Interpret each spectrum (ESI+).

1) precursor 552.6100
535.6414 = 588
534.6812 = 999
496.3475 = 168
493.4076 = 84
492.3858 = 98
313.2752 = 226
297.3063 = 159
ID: Reads as inorganic or metal-containing ion. It comes off at 5285 s.

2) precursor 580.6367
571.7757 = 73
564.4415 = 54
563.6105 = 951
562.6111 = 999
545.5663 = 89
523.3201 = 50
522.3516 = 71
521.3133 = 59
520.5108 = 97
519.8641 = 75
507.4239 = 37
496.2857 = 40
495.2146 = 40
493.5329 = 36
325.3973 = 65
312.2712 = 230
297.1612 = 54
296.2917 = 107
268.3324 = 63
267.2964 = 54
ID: Best ion formula, uncertain: C39H82NO+. It comes off at 5302 s.

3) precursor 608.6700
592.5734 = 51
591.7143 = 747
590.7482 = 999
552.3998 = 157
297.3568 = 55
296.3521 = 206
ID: Reads as inorganic or metal-containing ion. It comes off at 5309 s.

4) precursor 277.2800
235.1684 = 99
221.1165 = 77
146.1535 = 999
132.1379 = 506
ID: No formula scored well. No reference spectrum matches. It comes off at 5335 s.

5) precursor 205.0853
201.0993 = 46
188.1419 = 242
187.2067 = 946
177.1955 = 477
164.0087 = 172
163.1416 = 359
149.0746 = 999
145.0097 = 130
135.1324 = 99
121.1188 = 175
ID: Best ion formula, uncertain: C12H13O3+. A better scan would help confirm this. Much of the strong signal is not assigned to this ion. It comes off at 5341 s.

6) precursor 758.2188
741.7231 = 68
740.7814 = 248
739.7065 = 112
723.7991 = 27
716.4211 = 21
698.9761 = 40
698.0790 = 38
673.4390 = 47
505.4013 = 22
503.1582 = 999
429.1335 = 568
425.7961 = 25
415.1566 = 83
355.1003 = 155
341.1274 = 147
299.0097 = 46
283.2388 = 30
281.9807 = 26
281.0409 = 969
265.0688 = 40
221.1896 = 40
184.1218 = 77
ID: Reads as siloxane background ion. A better scan would help confirm this. It comes off at 5376 s.

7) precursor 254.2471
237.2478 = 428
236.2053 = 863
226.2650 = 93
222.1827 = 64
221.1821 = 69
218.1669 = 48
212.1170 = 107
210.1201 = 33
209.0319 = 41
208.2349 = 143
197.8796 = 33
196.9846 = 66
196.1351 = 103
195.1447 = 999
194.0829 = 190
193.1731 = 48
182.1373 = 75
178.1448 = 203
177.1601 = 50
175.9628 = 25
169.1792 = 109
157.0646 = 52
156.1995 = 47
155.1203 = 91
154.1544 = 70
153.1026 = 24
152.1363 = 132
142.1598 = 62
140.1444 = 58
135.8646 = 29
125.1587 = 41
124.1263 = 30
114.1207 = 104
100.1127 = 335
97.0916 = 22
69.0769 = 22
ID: Best ion formula, uncertain: C16H32NO+. A better scan would help confirm this. Much of the strong signal is not assigned to this ion. It comes off at 5384 s.

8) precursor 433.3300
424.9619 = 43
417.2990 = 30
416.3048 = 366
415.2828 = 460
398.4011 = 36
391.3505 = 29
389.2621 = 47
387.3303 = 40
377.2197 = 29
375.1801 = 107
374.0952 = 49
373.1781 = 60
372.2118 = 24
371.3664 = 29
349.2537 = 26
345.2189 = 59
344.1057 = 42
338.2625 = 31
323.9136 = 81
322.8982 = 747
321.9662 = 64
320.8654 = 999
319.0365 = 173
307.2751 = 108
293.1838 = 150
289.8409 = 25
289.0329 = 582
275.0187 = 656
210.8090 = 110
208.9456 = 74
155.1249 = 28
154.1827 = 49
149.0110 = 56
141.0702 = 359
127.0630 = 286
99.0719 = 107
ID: Losses from the precursor: NH3 to 416.3048. Fragments with one fitting formula: 141.0702 C11H9+. No formula scored well. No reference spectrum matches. It comes off at 5400 s.

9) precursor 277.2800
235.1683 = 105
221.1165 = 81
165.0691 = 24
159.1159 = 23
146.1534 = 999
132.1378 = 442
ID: No formula scored well. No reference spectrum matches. It comes off at 5400 s.

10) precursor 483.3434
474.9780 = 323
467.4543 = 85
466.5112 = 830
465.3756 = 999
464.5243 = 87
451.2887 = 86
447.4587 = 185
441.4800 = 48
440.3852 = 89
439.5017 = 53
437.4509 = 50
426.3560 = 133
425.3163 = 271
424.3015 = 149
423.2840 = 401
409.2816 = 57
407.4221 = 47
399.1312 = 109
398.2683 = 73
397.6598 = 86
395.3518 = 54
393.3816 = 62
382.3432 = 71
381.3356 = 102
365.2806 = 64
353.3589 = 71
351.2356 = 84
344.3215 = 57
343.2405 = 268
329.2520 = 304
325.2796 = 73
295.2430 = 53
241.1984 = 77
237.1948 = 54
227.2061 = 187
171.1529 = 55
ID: Best ion formula, uncertain: C29H48NaO4+. This ion alone may not settle the call. It comes off at 5403 s.

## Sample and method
Source: Homo sapiens
Mass spectrometer: LTQ Orbitrap Velos
Material: primary lung fibroblasts
Method: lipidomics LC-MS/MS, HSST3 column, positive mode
Treatment: icMERS-CoV infection
Time: 0 h
Project: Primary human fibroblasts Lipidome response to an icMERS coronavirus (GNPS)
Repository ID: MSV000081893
